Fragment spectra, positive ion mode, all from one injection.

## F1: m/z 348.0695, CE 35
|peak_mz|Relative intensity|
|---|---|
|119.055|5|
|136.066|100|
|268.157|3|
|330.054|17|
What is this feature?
Tentative composition C10H15N5O7P+. Retention time: 12.0 min.

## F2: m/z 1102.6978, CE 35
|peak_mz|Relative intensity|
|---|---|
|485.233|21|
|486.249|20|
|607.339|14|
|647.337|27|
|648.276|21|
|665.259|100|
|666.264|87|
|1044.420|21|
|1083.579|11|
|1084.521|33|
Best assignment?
[M+H]+ of C60H92N8O11; a weak lead is Aureobasidin A, CCC(C)C1NC(=O)C2CCCN2C(=O)C(Cc2ccccc2)N(C)C(=O)C(Cc2ccccc2)NC(=O)C(C(C)C)N(C)C(=O)C(C(C)CC)OC(=O)C(C(C)(C)O)N(C)C(=O)C(CC(C)C)NC(=O)C(C(C)C)N(C)C1=O or something close to it. What was isolated is the M+1 isotope of that ion. Estimated probability 0.52. Retention time: 12.0 min.

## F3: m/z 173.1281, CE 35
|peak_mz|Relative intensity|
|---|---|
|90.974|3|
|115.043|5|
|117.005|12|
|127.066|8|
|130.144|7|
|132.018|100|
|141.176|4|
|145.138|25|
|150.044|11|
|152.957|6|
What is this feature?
Ion formula C8H17N2O2+; adduct and structure open. This scan alone may not settle the call. Some main peaks are unassigned, so the spectrum may be mixed. Retention time: 12.0 min.

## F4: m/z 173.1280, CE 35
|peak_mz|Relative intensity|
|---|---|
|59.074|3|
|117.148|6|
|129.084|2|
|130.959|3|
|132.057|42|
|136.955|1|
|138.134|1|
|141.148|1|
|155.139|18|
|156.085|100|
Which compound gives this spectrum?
Tentative composition C8H17N2O2+. This scan alone may not settle the call. Some main peaks are unassigned, so the spectrum may be mixed. Retention time: 12.1 min.

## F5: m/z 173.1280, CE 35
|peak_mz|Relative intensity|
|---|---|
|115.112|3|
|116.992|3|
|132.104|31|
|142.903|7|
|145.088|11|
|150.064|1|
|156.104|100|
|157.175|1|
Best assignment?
Ion formula C8H17N2O2+; adduct and structure open. This scan alone may not settle the call. Retention time: 12.1 min.

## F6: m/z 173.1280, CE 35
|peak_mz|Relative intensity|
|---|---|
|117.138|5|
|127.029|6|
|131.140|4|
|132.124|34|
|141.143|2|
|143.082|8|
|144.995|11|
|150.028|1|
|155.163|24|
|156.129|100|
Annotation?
Tentative composition C8H17N2O2+. This scan alone may not settle the call. Some main peaks are unassigned, so the spectrum may be mixed. Retention time: 12.1 min.

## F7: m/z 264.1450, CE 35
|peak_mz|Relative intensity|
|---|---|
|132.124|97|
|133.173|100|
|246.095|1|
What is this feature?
Tentative composition C11H22NO6+. This scan alone may not settle the call. Some main peaks are unassigned, so the spectrum may be mixed. Retention time: 12.1 min.

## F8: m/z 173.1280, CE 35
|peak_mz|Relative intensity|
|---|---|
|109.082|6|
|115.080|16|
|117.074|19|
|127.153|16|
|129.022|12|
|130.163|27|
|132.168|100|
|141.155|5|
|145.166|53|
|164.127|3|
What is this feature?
Ion formula C8H17N2O2+; adduct and structure open. This scan alone may not settle the call. Some main peaks are unassigned, so the spectrum may be mixed. Retention time: 12.1 min.

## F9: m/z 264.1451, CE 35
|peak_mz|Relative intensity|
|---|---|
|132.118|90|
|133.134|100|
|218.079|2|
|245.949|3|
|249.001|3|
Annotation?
Tentative composition C11H22NO6+. This scan alone may not settle the call. Some main peaks are unassigned, so the spectrum may be mixed. Retention time: 12.2 min.

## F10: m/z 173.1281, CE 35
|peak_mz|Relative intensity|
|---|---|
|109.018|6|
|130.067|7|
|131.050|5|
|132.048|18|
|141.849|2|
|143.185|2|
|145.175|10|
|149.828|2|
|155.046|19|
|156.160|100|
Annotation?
Tentative composition C8H17N2O2+. This scan alone may not settle the call. Some main peaks are unassigned, so the spectrum may be mixed. Retention time: 12.2 min.

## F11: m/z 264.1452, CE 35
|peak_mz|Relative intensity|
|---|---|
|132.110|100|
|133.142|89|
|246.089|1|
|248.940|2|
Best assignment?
Tentative composition C11H22NO6+. This scan alone may not settle the call. Some main peaks are unassigned, so the spectrum may be mixed. Retention time: 12.2 min.

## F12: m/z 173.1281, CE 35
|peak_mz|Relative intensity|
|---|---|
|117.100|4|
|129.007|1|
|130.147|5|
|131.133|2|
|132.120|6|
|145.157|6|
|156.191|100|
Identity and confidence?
Tentative composition C8H17N2O2+. This scan alone may not settle the call. Some main peaks are unassigned, so the spectrum may be mixed. Retention time: 12.2 min.

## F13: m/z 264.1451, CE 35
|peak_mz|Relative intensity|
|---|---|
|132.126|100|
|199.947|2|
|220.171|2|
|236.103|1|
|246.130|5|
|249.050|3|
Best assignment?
Tentative composition C11H22NO6+. This scan alone may not settle the call. Some main peaks are unassigned, so the spectrum may be mixed. Retention time: 12.2 min.

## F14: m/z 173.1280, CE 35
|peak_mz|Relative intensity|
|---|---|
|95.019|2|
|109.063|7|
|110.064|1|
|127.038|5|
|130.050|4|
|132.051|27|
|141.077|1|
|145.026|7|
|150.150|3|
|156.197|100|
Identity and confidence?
Tentative composition C8H17N2O2+. This scan alone may not settle the call. Some main peaks are unassigned, so the spectrum may be mixed. Retention time: 12.2 min.

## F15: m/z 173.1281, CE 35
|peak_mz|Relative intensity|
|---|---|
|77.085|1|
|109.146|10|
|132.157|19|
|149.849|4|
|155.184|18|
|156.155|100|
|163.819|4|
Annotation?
Ion formula C8H17N2O2+; adduct and structure open. This scan alone may not settle the call. Some main peaks are unassigned, so the spectrum may be mixed. Retention time: 12.3 min.

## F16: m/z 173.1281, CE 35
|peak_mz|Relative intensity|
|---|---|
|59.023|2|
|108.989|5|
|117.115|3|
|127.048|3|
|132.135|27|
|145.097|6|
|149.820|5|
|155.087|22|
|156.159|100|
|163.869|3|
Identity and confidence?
Tentative composition C8H17N2O2+. This scan alone may not settle the call. Some main peaks are unassigned, so the spectrum may be mixed. Retention time: 12.3 min.

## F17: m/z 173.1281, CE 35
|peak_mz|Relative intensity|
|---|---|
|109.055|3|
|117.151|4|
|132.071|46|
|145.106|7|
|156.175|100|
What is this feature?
Tentative composition C8H17N2O2+. This scan alone may not settle the call. Some main peaks are unassigned, so the spectrum may be mixed. Retention time: 12.3 min.

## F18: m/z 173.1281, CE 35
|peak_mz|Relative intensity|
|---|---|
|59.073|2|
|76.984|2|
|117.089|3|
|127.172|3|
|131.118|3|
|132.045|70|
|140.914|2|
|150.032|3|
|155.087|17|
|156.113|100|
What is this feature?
Ion formula C8H17N2O2+; adduct and structure open. This scan alone may not settle the call. Some main peaks are unassigned, so the spectrum may be mixed. The spectrum may be mixed. Retention time: 12.4 min.

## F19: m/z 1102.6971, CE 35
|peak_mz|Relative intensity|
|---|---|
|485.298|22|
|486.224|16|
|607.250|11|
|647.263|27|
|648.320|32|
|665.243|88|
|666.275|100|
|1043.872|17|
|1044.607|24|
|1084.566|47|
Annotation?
[M+H]+ of C60H92N8O11; a weak lead is Aureobasidin A, CCC(C)C1NC(=O)C2CCCN2C(=O)C(Cc2ccccc2)N(C)C(=O)C(Cc2ccccc2)NC(=O)C(C(C)C)N(C)C(=O)C(C(C)CC)OC(=O)C(C(C)(C)O)N(C)C(=O)C(CC(C)C)NC(=O)C(C(C)C)N(C)C1=O or something close to it. Class: Peptidomimetics. What was isolated is the M+1 isotope of that ion. Estimated probability 0.52. Retention time: 12.4 min.

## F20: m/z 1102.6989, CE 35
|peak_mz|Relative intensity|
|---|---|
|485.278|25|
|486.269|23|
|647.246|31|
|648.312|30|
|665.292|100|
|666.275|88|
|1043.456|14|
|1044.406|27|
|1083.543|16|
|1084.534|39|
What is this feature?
[M+H]+ of C60H92N8O11; a weak lead is Aureobasidin A, CCC(C)C1NC(=O)C2CCCN2C(=O)C(Cc2ccccc2)N(C)C(=O)C(Cc2ccccc2)NC(=O)C(C(C)C)N(C)C(=O)C(C(C)CC)OC(=O)C(C(C)(C)O)N(C)C(=O)C(CC(C)C)NC(=O)C(C(C)C)N(C)C1=O or something close to it. What was isolated is the M+1 isotope of that ion. Estimated probability 0.52. Retention time: 12.4 min.

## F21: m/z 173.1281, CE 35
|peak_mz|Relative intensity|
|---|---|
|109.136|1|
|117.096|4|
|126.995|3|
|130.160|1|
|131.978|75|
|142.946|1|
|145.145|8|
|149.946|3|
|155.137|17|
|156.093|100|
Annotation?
Ion formula C8H17N2O2+; adduct and structure open. This scan alone may not settle the call. Some main peaks are unassigned, so the spectrum may be mixed. The spectrum may be mixed. Retention time: 12.4 min.

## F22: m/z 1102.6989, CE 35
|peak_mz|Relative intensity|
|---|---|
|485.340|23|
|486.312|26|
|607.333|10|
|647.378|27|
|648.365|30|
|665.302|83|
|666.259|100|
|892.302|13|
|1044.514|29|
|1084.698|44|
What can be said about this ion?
[M+H]+ of C60H92N8O11; a weak lead is Aureobasidin A, CCC(C)C1NC(=O)C2CCCN2C(=O)C(Cc2ccccc2)N(C)C(=O)C(Cc2ccccc2)NC(=O)C(C(C)C)N(C)C(=O)C(C(C)CC)OC(=O)C(C(C)(C)O)N(C)C(=O)C(CC(C)C)NC(=O)C(C(C)C)N(C)C1=O or something close to it. What was isolated is the M+1 isotope of that ion. Estimated probability 0.52. Retention time: 12.4 min.

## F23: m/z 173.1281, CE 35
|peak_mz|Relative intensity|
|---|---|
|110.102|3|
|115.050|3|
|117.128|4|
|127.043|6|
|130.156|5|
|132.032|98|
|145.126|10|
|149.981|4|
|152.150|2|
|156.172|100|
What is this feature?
Ion formula C8H17N2O2+; adduct and structure open. This scan alone may not settle the call. Some main peaks are unassigned, so the spectrum may be mixed. Retention time: 12.5 min.

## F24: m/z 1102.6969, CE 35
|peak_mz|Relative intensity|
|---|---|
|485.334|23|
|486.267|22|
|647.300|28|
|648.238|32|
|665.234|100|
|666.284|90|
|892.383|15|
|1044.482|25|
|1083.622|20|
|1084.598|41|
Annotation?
[M+H]+ of C60H92N8O11; a weak lead is Aureobasidin A, CCC(C)C1NC(=O)C2CCCN2C(=O)C(Cc2ccccc2)N(C)C(=O)C(Cc2ccccc2)NC(=O)C(C(C)C)N(C)C(=O)C(C(C)CC)OC(=O)C(C(C)(C)O)N(C)C(=O)C(CC(C)C)NC(=O)C(C(C)C)N(C)C1=O or something close to it. What was isolated is the M+1 isotope of that ion. Estimated probability 0.52. Retention time: 12.5 min.

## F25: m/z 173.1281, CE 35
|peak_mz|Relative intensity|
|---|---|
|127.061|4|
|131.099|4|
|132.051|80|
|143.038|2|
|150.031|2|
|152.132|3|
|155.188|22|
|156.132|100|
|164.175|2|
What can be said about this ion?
Tentative composition C8H17N2O2+. This ion alone may not settle the call. Some main peaks are unassigned, so the spectrum may be mixed. Retention time: 12.5 min.

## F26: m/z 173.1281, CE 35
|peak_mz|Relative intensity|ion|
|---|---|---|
|59.068|4||
|99.131|1||
|114.918|2||
|117.126|4|C7H17O+ (loss of CN2O)|
|132.126|100||
|143.017|3||
|150.036|3||
|156.189|100||
|163.995|1||
Best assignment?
Tentative composition C8H17N2O2+. Estimated probability 0.53. Retention time: 12.5 min.

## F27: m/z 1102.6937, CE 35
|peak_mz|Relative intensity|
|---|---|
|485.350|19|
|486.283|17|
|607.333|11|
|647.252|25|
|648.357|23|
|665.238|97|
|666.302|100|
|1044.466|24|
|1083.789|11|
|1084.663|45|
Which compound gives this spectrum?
[M+H]+ of C60H92N8O11; a weak lead is Aureobasidin A, CCC(C)C1NC(=O)C2CCCN2C(=O)C(Cc2ccccc2)N(C)C(=O)C(Cc2ccccc2)NC(=O)C(C(C)C)N(C)C(=O)C(C(C)CC)OC(=O)C(C(C)(C)O)N(C)C(=O)C(CC(C)C)NC(=O)C(C(C)C)N(C)C1=O or something close to it. What was isolated is the M+1 isotope of that ion. Estimated probability 0.52. Retention time: 12.6 min.

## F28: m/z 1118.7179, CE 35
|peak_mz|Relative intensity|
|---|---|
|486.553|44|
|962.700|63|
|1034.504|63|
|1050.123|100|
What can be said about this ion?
Tentative composition C60H96N9O11+. This ion alone may not settle the call. Some main peaks are unassigned, so the spectrum may be mixed. Retention time: 12.6 min.

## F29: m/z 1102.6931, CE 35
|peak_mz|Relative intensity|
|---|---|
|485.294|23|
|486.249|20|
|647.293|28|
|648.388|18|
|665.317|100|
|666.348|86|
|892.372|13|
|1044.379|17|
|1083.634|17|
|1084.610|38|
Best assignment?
[M+H]+ of C60H92N8O11; a weak lead is Aureobasidin A, CCC(C)C1NC(=O)C2CCCN2C(=O)C(Cc2ccccc2)N(C)C(=O)C(Cc2ccccc2)NC(=O)C(C(C)C)N(C)C(=O)C(C(C)CC)OC(=O)C(C(C)(C)O)N(C)C(=O)C(CC(C)C)NC(=O)C(C(C)C)N(C)C1=O or something close to it. What was isolated is the M+1 isotope of that ion. Estimated probability 0.52. Retention time: 12.6 min.

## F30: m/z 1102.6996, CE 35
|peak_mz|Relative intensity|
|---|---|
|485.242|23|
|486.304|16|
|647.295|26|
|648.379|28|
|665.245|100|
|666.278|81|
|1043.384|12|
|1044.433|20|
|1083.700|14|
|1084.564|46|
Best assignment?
[M+H]+ of C60H92N8O11; a weak lead is Aureobasidin A, CCC(C)C1NC(=O)C2CCCN2C(=O)C(Cc2ccccc2)N(C)C(=O)C(Cc2ccccc2)NC(=O)C(C(C)C)N(C)C(=O)C(C(C)CC)OC(=O)C(C(C)(C)O)N(C)C(=O)C(CC(C)C)NC(=O)C(C(C)C)N(C)C1=O or something close to it. What was isolated is the M+1 isotope of that ion. Estimated probability 0.52. Retention time: 12.6 min.

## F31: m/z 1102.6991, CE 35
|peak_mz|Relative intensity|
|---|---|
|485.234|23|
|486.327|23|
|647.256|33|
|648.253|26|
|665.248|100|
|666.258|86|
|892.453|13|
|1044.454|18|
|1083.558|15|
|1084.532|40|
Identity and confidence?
[M+H]+ of C60H92N8O11; a weak lead is Aureobasidin A, CCC(C)C1NC(=O)C2CCCN2C(=O)C(Cc2ccccc2)N(C)C(=O)C(Cc2ccccc2)NC(=O)C(C(C)C)N(C)C(=O)C(C(C)CC)OC(=O)C(C(C)(C)O)N(C)C(=O)C(CC(C)C)NC(=O)C(C(C)C)N(C)C1=O or something close to it. What was isolated is the M+1 isotope of that ion. Estimated probability 0.52. Retention time: 12.7 min.

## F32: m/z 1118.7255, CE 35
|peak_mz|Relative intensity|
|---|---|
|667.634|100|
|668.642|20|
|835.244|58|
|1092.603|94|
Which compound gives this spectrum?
Tentative composition C60H96N9O11+. This ion alone may not settle the call. Some main peaks are unassigned, so the spectrum may be mixed. Retention time: 12.7 min.

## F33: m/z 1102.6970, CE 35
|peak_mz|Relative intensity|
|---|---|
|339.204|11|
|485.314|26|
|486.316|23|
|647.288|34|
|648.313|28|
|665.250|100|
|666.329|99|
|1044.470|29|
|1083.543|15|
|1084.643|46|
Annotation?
[M+H]+ of C60H92N8O11; a weak lead is Aureobasidin A, CCC(C)C1NC(=O)C2CCCN2C(=O)C(Cc2ccccc2)N(C)C(=O)C(Cc2ccccc2)NC(=O)C(C(C)C)N(C)C(=O)C(C(C)CC)OC(=O)C(C(C)(C)O)N(C)C(=O)C(CC(C)C)NC(=O)C(C(C)C)N(C)C1=O or something close to it. What was isolated is the M+1 isotope of that ion. Estimated probability 0.52. Retention time: 12.7 min.

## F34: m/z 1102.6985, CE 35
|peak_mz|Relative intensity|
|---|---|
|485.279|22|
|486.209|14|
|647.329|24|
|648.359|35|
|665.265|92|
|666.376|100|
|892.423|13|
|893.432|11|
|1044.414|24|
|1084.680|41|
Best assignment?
[M+H]+ of C60H92N8O11; a weak lead is Aureobasidin A, CCC(C)C1NC(=O)C2CCCN2C(=O)C(Cc2ccccc2)N(C)C(=O)C(Cc2ccccc2)NC(=O)C(C(C)C)N(C)C(=O)C(C(C)CC)OC(=O)C(C(C)(C)O)N(C)C(=O)C(CC(C)C)NC(=O)C(C(C)C)N(C)C1=O or something close to it. What was isolated is the M+1 isotope of that ion. Estimated probability 0.52. Retention time: 12.8 min.

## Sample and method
Organism listed for the study: Brassica oleracea var. capitata
Instrument: LTQ-FT (Thermo Fisher Scientific)
Run details: cultivar: K7-705; organism: Brassica oleracea var. capitata; tissue: leaf
Title: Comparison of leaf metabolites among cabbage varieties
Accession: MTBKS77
